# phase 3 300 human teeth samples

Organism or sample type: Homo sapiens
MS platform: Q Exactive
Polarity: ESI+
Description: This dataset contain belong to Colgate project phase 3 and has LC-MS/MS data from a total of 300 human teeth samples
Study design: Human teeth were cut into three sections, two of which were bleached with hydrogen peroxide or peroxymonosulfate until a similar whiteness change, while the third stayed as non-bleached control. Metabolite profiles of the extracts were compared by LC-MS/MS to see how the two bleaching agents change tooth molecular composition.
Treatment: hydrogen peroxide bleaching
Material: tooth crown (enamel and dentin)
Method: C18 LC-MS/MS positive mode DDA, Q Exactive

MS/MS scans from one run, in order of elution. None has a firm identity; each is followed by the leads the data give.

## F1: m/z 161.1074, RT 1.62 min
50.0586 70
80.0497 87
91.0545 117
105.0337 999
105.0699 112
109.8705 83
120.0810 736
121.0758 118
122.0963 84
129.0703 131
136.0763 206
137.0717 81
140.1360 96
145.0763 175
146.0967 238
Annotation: Best ion formula, uncertain: C10H13N2+.

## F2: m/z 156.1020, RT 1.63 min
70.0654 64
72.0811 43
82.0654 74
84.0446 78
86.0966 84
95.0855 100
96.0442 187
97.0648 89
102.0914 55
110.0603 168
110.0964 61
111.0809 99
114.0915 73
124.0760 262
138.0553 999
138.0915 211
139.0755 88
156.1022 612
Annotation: C8H14NO2+; most likely C8H13NO2 as [M+H]+. No structure assigned.

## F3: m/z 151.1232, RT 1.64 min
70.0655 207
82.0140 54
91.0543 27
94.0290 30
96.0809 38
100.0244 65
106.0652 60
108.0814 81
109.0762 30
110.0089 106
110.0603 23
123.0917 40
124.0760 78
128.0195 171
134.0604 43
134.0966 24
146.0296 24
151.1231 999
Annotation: Best ion formula, uncertain: C9H15N2+. This scan alone may not settle the call.

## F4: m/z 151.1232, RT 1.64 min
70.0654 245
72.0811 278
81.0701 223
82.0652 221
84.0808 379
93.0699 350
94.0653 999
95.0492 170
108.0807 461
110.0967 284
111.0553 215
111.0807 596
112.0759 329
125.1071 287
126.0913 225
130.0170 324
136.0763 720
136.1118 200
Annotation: Best ion formula, uncertain: C9H15N2+.
Annotated peaks: m/z 125.1071 C7H13N2+ loss of C2H2 | m/z 110.0967 C7H12N+ loss of C2H3N | m/z 108.0807 C7H10N+ loss of C2H5N | m/z 94.0653 C6H8N+ loss of C3H7N | m/z 93.0699 C7H9+ loss of C2H6N2 | m/z 84.0808 C5H10N+ loss of C4H5N | m/z 82.0652 C5H8N+ loss of C4H7N | m/z 81.0701 C6H9+ loss of C3H6N2 | m/z 72.0811 C4H10N+ loss of C5H5N | m/z 70.0654 C4H8N+ loss of C5H7N

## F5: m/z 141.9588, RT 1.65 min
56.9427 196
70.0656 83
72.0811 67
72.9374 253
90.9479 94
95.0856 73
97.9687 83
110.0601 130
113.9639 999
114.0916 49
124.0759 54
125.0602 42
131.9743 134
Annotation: Likely iron adduct ion: FeC3H4NO2+.

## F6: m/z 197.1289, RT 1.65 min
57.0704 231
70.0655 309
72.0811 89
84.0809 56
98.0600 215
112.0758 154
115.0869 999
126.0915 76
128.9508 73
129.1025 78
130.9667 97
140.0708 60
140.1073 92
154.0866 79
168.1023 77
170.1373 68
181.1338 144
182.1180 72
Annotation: Best ion formula, uncertain: C10H17N2O2+.
Annotated peaks: m/z 168.1023 C9H14NO2+ loss of CH3N | m/z 154.0866 C8H12NO2+ loss of C2H5N | m/z 140.1073 C8H14NO+ loss of C2H3NO | m/z 140.0708 C7H10NO2+ loss of C3H7N | m/z 129.1025 C6H13N2O+ loss of C4H4O | m/z 126.0915 C7H12NO+ loss of C3H5NO | m/z 115.0869 C5H11N2O+ loss of C5H6O | m/z 112.0758 C6H10NO+ loss of C4H7NO | m/z 98.0600 C5H8NO+ loss of C5H9NO | m/z 84.0809 C5H10N+ | m/z 72.0811 C4H10N+ | m/z 70.0655 C4H8N+ | m/z 57.0704 C4H9+

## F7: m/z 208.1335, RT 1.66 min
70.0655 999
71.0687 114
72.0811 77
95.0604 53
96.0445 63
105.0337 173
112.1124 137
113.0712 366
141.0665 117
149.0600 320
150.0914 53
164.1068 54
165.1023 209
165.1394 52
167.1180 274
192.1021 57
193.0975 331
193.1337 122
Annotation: C12H18NO2+; most likely C12H18NO2 as [M]+. No structure assigned.
Annotated peaks: m/z 192.1021 C11H14NO2+ loss of CH4 | m/z 164.1068 C10H14NO+ loss of C2H4O | m/z 150.0914 C9H12NO+ loss of C3H6O | m/z 149.0600 C9H9O2+ loss of C3H9N | m/z 112.1124 C7H14N+ loss of C5H4O2 | m/z 105.0337 C7H5O+ | m/z 96.0445 C5H6NO+ | m/z 72.0811 C4H10N+ | m/z 70.0655 C4H8N+

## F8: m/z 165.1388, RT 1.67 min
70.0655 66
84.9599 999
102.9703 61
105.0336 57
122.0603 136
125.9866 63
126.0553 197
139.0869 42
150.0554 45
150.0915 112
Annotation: Best ion formula, uncertain: C10H17N2+. This scan alone may not settle the call. Much of the strong signal is not assigned to this ion.

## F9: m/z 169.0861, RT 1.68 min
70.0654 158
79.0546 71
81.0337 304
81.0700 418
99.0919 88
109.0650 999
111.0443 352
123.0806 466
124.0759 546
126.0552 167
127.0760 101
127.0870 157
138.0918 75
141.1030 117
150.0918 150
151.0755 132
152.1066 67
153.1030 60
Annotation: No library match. Formula: undetermined. Losses from the precursor: H2O to 151.0755, C2H2O to 127.0760, CH2O2 to 123.0806, C2H4O2 to 109.0650. Fragments with one fitting formula: 127.0870 C6H11N2O+, 127.0760 C7H11O2+, 126.0552 C6H8NO2+, 124.0759 C7H10NO+, 123.0806 C8H11O+, 111.0443 C6H7O2+, 109.0650 C7H9O+, 99.0919 C5H11N2+, 81.0700 C6H9+, 81.0337 C5H5O+, 79.0546 C6H7+.

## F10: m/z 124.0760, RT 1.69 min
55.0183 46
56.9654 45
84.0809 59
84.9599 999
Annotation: Best ion formula, uncertain: C7H10NO+. This scan alone may not settle the call. Much of the strong signal is not assigned to this ion.

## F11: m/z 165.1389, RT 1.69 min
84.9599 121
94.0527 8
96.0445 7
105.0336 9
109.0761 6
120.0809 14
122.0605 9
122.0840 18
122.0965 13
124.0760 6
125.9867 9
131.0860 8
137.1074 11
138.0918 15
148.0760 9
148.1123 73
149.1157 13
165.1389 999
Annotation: Best ion formula, uncertain: C10H17N2+.

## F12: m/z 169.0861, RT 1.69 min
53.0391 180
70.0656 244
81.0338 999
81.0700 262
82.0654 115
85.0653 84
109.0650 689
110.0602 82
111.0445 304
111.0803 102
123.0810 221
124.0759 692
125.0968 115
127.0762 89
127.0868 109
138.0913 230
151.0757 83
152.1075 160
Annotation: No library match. Formula: undetermined. Losses from the precursor: CO2 to 125.0968, CH2O2 to 123.0810, C2H4O2 to 109.0650. Fragments with one fitting formula: 151.0757 C9H11O2+, 127.0868 C6H11N2O+, 125.0968 C8H13O+, 124.0759 C7H10NO+, 123.0810 C8H11O+, 111.0803 C7H11O+, 111.0445 C6H7O2+, 110.0602 C6H8NO+, 109.0650 C7H9O+, 85.0653 C5H9O+, 81.0700 C6H9+, 81.0338 C5H5O+, 53.0391 C4H5+.

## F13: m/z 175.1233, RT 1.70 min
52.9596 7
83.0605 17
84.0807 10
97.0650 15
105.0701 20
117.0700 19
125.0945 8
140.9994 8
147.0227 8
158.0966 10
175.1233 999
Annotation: C11H15N2+; most likely C11H14N2 as [M+H]+. No structure assigned.
Annotated peaks: m/z 175.1233 C11H15N2+ precursor | m/z 158.0966 C11H12N+ loss of NH3 | m/z 117.0700 C9H9+ loss of C2H6N2 | m/z 105.0701 C8H9+ loss of C3H6N2 | m/z 84.0807 C5H10N+ loss of C6H5N | m/z 83.0605 C4H7N2+ loss of C7H8

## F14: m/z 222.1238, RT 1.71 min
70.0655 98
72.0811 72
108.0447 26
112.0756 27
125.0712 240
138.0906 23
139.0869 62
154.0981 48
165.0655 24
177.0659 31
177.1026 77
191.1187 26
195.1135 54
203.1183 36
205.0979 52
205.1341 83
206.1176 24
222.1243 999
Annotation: C11H16N3O2+; most likely C11H15N3O2 as [M+H]+. No structure assigned.
Annotated peaks: m/z 222.1243 C11H16N3O2+ precursor | m/z 205.0979 C11H13N2O2+ loss of NH3 | m/z 195.1135 C10H15N2O2+ loss of HCN | m/z 177.1026 C10H13N2O+ loss of CH3NO | m/z 177.0659 C9H9N2O2+ loss of C2H7N | m/z 165.0655 C8H9N2O2+ loss of C3H7N | m/z 154.0981 C7H12N3O+ loss of C4H4O | m/z 139.0869 C7H11N2O+ loss of C4H5NO | m/z 125.0712 C6H9N2O+ loss of C5H7NO | m/z 112.0756 C6H10NO+ | m/z 108.0447 C6H6NO+ | m/z 72.0811 C4H10N+ | m/z 70.0655 C4H8N+

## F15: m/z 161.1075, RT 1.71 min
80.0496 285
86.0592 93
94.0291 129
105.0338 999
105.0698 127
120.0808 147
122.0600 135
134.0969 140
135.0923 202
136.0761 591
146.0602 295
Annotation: Best ion formula, uncertain: C10H13N2+. Much of the strong signal is not assigned to this ion.

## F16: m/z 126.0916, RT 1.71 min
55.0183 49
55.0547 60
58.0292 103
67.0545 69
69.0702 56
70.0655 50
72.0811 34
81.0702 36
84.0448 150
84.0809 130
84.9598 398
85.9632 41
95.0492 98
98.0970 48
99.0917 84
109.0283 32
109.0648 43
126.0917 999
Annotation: Best ion formula, uncertain: C7H12NO+.
Annotated peaks: m/z 126.0917 C7H12NO+ precursor | m/z 109.0648 C7H9O+ loss of NH3 | m/z 98.0970 C6H12N+ loss of CO | m/z 95.0492 C6H7O+ loss of CH5N | m/z 84.0809 C5H10N+ loss of C2H2O | m/z 84.0448 C4H6NO+ loss of C3H6 | m/z 81.0702 C6H9+ loss of CH3NO | m/z 72.0811 C4H10N+ loss of C3H2O | m/z 70.0655 C4H8N+ loss of C3H4O | m/z 69.0702 C5H9+ loss of C2H3NO | m/z 67.0545 C5H7+ loss of C2H5NO | m/z 58.0292 C2H4NO+ loss of C5H8 | m/z 55.0547 C4H7+ loss of C3H5NO | m/z 55.0183 C3H3O+ loss of C4H9N

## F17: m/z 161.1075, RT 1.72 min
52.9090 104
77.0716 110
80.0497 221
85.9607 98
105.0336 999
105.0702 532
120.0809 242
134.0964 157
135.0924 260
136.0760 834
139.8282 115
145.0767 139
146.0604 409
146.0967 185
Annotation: Best ion formula, uncertain: C10H13N2+. Much of the strong signal is not assigned to this ion.

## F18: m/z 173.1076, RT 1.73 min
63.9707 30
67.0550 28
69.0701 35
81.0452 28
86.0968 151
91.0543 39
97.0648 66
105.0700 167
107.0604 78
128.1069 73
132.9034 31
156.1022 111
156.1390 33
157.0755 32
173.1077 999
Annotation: Best ion formula, uncertain: C11H13N2+.

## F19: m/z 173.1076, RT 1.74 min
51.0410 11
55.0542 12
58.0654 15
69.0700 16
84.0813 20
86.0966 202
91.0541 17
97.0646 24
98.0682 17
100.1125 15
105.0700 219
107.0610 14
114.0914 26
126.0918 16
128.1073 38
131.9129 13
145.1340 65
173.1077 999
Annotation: Best ion formula, uncertain: C11H13N2+.

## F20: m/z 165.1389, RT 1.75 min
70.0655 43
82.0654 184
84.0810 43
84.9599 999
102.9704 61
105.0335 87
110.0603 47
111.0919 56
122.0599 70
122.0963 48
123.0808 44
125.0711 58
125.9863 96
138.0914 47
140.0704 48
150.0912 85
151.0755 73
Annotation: Composition C10H17N2+; not identified further. This scan alone may not settle the call. Much of the strong signal is not assigned to this ion.

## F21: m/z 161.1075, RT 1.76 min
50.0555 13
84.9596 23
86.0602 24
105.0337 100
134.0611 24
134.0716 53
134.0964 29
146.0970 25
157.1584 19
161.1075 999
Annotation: Best ion formula, uncertain: C10H13N2+. This scan alone may not settle the call.

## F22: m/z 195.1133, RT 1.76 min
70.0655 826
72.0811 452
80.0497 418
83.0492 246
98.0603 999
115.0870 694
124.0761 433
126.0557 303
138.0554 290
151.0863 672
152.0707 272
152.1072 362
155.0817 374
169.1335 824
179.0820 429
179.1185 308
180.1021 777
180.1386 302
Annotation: Best ion formula, uncertain: C10H15N2O2+.
Annotated peaks: m/z 179.0820 C9H11N2O2+ loss of CH4 | m/z 155.0817 C7H11N2O2+ loss of C3H4 | m/z 152.1072 C9H14NO+ loss of HNCO | m/z 152.0707 C8H10NO2+ loss of C2H5N | m/z 151.0863 C8H11N2O+ loss of C2H4O | m/z 138.0554 C7H8NO2+ loss of C3H7N | m/z 126.0557 C6H8NO2+ loss of C4H7N | m/z 124.0761 C7H10NO+ loss of C3H5NO | m/z 115.0870 C5H11N2O+ loss of C5H4O | m/z 98.0603 C5H8NO+ loss of C5H7NO | m/z 83.0492 C5H7O+ | m/z 80.0497 C5H6N+ | m/z 72.0811 C4H10N+ | m/z 70.0655 C4H8N+

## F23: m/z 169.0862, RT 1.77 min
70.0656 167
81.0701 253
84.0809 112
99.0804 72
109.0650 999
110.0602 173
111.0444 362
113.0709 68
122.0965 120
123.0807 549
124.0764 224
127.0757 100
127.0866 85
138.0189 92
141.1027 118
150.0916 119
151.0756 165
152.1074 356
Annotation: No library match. Formula: undetermined. Losses from the precursor: H2O to 151.0756, CH2O2 to 123.0807, C2H4O2 to 109.0650. Fragments with one fitting formula: 151.0756 C9H11O2+, 127.0866 C6H11N2O+, 127.0757 C7H11O2+, 124.0764 C7H10NO+, 123.0807 C8H11O+, 113.0709 C5H9N2O+, 111.0444 C6H7O2+, 110.0602 C6H8NO+, 109.0650 C7H9O+, 99.0804 C6H11O+, 81.0701 C6H9+.

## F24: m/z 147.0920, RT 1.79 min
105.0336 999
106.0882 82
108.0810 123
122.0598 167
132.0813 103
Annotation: Best ion formula, uncertain: C9H11N2+. This scan alone may not settle the call. Much of the strong signal is not assigned to this ion.

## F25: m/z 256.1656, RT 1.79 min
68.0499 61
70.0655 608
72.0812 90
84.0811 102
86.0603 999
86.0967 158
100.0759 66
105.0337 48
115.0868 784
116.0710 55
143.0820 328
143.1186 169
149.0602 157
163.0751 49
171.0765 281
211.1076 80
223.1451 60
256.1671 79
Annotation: Best ion formula, uncertain: C12H22N3O3+. Likely class: Carboxylic acids and derivatives.
Annotated peaks: m/z 256.1671 C12H22N3O3+ precursor | m/z 211.1076 C10H15N2O3+ loss of C2H7N | m/z 171.0765 C7H11N2O3+ loss of C5H11N | m/z 163.0751 C10H11O2+ loss of C2H11N3O | m/z 149.0602 C9H9O2+ | m/z 143.1186 C7H15N2O+ | m/z 143.0820 C6H11N2O2+ | m/z 116.0710 C5H10NO2+ | m/z 115.0868 C5H11N2O+ | m/z 105.0337 C7H5O+ | m/z 100.0759 C5H10NO+ | m/z 86.0967 C5H12N+ | m/z 86.0603 C4H8NO+ | m/z 84.0811 C5H10N+ | m/z 72.0812 C4H10N+ | m/z 70.0655 C4H8N+ | m/z 68.0499 C4H6N+
